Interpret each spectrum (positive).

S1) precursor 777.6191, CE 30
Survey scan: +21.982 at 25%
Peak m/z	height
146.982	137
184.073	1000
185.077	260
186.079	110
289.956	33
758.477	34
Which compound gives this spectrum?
Lipid PC 35:0 (C43H86NO8P, [M+H]+); chains and positions are not fixed. What was isolated is the M+1 isotope of that ion. RT 959 s.

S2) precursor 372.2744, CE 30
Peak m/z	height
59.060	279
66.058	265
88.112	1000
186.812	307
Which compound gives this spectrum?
Ion formula probably C20H38NO5+. This scan alone may not settle the call. The spectrum may be mixed. RT 958 s.

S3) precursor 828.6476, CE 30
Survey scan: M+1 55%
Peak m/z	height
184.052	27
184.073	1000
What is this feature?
Likely formula C47H90NO8P ([M+H]+, ion C47H91NO8P+). Class: Glycerophospholipids. RT 957 s.
Peak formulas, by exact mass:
  m/z 184.073 C5H15NO4P+

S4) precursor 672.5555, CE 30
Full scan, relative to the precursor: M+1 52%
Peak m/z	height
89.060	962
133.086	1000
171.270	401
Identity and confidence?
Ion formula probably C42H74NO5+. RT 953 s.

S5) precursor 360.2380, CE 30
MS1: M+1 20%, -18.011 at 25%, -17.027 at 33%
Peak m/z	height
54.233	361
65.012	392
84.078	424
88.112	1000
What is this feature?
Ion formula probably C18H34NO6+. Another ion of the same compound would help confirm this. RT 957 s.

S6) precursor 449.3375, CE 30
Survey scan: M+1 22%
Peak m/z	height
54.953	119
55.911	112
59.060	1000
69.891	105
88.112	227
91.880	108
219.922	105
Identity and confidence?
Ion formula probably C26H45N2O4+. This scan alone may not settle the call. RT 957 s.
Peak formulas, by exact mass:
  m/z 88.112 C5H14N+
  m/z 59.060 C2H7N2+

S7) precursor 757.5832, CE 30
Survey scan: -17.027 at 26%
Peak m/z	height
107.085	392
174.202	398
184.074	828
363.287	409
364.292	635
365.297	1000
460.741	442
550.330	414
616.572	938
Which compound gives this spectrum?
Ion formula probably C42H82N2O7P+. Another ion of the same compound would help confirm this. RT 954 s.

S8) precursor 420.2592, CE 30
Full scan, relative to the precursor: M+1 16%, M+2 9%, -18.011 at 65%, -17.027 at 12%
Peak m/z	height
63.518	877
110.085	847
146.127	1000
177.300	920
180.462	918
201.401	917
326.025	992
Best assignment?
Ion formula probably C20H38NO8+. This scan alone may not settle the call. Much of the strong signal is not assigned to this ion. RT 954 s.

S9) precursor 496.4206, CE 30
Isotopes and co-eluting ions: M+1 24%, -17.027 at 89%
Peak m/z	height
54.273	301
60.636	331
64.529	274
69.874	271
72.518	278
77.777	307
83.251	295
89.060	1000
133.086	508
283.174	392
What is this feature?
Likely formula C26H54O7 ([M+NH4]+, ion C26H58NO7+). Much of the strong signal is not assigned to this ion. RT 954 s.

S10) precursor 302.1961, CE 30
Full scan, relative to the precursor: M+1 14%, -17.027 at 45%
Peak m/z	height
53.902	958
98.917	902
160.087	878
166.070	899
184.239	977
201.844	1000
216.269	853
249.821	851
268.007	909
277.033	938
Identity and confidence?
Ion formula probably C15H28NO5+. This scan alone may not settle the call. Much of the strong signal is not assigned to this ion. RT 956 s.

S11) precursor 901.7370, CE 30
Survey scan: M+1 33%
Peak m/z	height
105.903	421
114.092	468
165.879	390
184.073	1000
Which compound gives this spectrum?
Ion formula probably C51H102N2O8P+. RT 956 s.
Peak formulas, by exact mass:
  m/z 184.073 C5H15NO4P+
  m/z 114.092 C6H12NO+

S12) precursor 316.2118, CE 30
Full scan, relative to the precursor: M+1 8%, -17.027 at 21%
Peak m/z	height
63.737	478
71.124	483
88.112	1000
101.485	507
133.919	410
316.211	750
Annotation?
Ion formula probably C16H30NO5+. This scan alone may not settle the call. Much of the strong signal is not assigned to this ion. RT 959 s.

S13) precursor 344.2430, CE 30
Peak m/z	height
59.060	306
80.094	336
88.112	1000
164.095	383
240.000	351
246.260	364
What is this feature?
Ion formula probably C18H34NO5+. This scan alone may not settle the call. Much of the strong signal is not assigned to this ion. The spectrum may be mixed. RT 958 s.

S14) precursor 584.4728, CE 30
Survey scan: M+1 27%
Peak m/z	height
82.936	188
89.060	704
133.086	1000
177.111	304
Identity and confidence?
[M+NH4]+ of C30H62O9; a weak lead is CCCCCCCCCCCCCCOCCOCCOCCOCCOCCOCCOCCOCCO or something close to it. Class: Organooxygen compounds. RT 958 s.
Peak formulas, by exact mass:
  m/z 177.111 C8H17O4+
  m/z 133.086 C6H13O3+
  m/z 89.060 C4H9O2+
Ranked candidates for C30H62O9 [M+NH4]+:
  CCCCCCCCCCCCCCOCCOCCOCCOCCOCCOCCOCCOCCO: 59%
  none of these: 41%

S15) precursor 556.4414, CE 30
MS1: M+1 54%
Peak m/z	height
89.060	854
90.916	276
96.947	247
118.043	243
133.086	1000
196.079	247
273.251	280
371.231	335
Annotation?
[M+NH4]+ of C28H58O9; a weak lead is Octaethylene glycol monododecyl ether, CCCCCCCCCCCCOCCOCCOCCOCCOCCOCCOCCOCCO or something close to it. This scan alone may not settle the call. RT 957 s.
Peak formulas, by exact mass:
  m/z 133.086 C6H13O3+
  m/z 89.060 C4H9O2+
Ranked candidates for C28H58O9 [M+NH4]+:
  Octaethylene glycol monododecyl ether, CCCCCCCCCCCCOCCOCCOCCOCCOCCOCCOCCOCCO: 66%
  none of these: 34%

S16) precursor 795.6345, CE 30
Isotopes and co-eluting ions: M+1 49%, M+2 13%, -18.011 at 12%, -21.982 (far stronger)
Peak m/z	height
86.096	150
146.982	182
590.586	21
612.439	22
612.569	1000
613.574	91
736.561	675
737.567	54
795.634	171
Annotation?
Likely formula C44H89N2O6P ([M+Na]+, ion C44H89N2NaO6P+). Class: Sphingolipids. RT 958 s.
Peak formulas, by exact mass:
  m/z 795.634 precursor
  m/z 736.561 C41H80NNaO6P+ (C3H9N lost)
  m/z 146.982 C2H5NaO4P+
  m/z 86.096 C5H12N+

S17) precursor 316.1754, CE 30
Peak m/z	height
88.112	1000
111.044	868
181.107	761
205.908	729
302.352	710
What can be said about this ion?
Ion formula probably C15H26NO6+. The spectrum may be mixed. RT 958 s.
Peak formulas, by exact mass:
  m/z 181.107 C7H17O5+
  m/z 111.044 C6H7O2+
  m/z 88.112 C5H14N+

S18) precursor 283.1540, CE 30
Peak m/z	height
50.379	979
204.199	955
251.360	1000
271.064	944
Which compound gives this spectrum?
Ion formula probably C15H23O5+. This scan alone may not settle the call. Much of the strong signal is not assigned to this ion. The spectrum may be mixed. RT 958 s.

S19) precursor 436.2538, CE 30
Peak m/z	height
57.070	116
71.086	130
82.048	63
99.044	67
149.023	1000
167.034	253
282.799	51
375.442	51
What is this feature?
By mass alone: 99.044 C5H7O2+, 71.086 C5H11+, 57.070 C4H9+. No confident formula. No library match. The spectrum may be mixed. RT 959 s.

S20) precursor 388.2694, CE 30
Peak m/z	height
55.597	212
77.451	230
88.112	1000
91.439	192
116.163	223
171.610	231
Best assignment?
Ion formula probably C20H38NO6+. Another ion of the same compound would help confirm this. Much of the strong signal is not assigned to this ion. The spectrum may be mixed. RT 956 s.

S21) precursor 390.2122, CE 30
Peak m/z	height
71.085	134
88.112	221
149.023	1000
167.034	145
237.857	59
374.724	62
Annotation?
By mass alone: 88.112 C5H14N+, 71.085 C5H11+. No confident formula. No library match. The spectrum may be mixed. RT 958 s.

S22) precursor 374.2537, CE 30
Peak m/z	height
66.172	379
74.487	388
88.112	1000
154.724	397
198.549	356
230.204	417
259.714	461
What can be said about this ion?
Ion formula probably C19H36NO6+. This scan alone may not settle the call. Much of the strong signal is not assigned to this ion. The spectrum may be mixed. RT 954 s.

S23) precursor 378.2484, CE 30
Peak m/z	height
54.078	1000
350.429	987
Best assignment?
Ion formula probably C18H36NO7+. This scan alone may not settle the call. Much of the strong signal is not assigned to this ion. The spectrum may be mixed. RT 954 s.

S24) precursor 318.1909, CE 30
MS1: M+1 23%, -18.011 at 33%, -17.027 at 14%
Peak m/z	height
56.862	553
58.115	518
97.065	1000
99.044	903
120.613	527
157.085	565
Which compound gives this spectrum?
The ion is C15H28NO6+. RT 957 s.
Peak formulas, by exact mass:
  m/z 157.085 C8H13O3+
  m/z 99.044 C5H7O2+
  m/z 97.065 C6H9O+

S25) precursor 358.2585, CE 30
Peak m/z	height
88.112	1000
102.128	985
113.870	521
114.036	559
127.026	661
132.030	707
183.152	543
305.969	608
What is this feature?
Ion formula probably C19H36NO5+. This scan alone may not settle the call. The spectrum may be mixed. RT 956 s.
Peak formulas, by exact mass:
  m/z 132.030 C4H6NO4+
  m/z 127.026 C5H5NO3+•
  m/z 102.128 C6H16N+
  m/z 88.112 C5H14N+

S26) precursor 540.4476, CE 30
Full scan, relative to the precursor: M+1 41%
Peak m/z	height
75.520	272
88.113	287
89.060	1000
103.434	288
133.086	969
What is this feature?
The ion is C28H62NO8+. Class: Organooxygen compounds. This scan alone may not settle the call. RT 956 s.

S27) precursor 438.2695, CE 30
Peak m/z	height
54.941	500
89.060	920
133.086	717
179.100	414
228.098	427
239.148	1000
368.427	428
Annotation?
Ion formula probably C20H40NO9+. Another ion of the same compound would help confirm this. The spectrum may be mixed. RT 955 s.
Peak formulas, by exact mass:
  m/z 239.148 C10H23O6+
  m/z 133.086 C6H13O3+
  m/z 89.060 C4H9O2+

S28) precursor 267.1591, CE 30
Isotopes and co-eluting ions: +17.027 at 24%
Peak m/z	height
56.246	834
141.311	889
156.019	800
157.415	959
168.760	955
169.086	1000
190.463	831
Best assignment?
Ion formula probably C15H23O4+. This scan alone may not settle the call. Much of the strong signal is not assigned to this ion. RT 954 s.

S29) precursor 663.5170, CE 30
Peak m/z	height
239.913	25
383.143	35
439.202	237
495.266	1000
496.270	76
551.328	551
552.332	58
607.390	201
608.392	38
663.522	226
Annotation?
The ion is C38H72NaO7+. Another ion of the same compound would help confirm this. Much of the strong signal is not assigned to this ion. The spectrum may be mixed. RT 953 s.

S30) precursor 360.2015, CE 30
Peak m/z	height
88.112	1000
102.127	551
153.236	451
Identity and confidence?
The ion is C17H30NO7+. Another ion of the same compound would help confirm this. The spectrum may be mixed. RT 955 s.
Peak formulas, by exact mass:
  m/z 102.127 C6H16N+
  m/z 88.112 C5H14N+

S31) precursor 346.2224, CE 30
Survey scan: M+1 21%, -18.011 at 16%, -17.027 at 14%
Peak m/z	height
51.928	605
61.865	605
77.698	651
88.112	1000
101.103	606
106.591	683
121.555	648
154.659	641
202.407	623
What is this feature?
Ion formula probably C17H32NO6+. This scan alone may not settle the call. Much of the strong signal is not assigned to this ion. RT 955 s.

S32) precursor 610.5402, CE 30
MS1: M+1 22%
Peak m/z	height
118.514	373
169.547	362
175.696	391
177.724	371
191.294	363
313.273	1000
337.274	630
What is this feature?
The ion is C37H72NO5+. This scan alone may not settle the call. Much of the strong signal is not assigned to this ion. RT 959 s.

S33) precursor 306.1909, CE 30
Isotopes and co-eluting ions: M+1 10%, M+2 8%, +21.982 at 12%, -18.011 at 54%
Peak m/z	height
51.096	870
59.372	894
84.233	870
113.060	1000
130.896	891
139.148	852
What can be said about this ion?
The ion is C14H28NO6+. Another ion of the same compound would help confirm this. Much of the strong signal is not assigned to this ion. RT 959 s.

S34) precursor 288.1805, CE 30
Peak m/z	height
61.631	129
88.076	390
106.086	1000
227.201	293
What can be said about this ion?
The ion is C14H26NO5+. This scan alone may not settle the call. The spectrum may be mixed. RT 956 s.
Peak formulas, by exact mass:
  m/z 106.086 C4H12NO2+
  m/z 88.076 C4H10NO+

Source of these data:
Species: Caenorhabditis elegans
Instrument: Thermo Orbitrap ID-X Tribrid
Study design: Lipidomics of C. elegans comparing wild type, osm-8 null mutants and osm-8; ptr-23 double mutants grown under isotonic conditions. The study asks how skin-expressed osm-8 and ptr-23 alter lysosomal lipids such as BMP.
This injection: time: day 1 adult; medium: NGM plates with OP50, 51 mM NaCl; method: positive mode lipidomics, C18; material: whole worms (day 1 adults); genotype: osm-8(dr170) mutant
Dataset: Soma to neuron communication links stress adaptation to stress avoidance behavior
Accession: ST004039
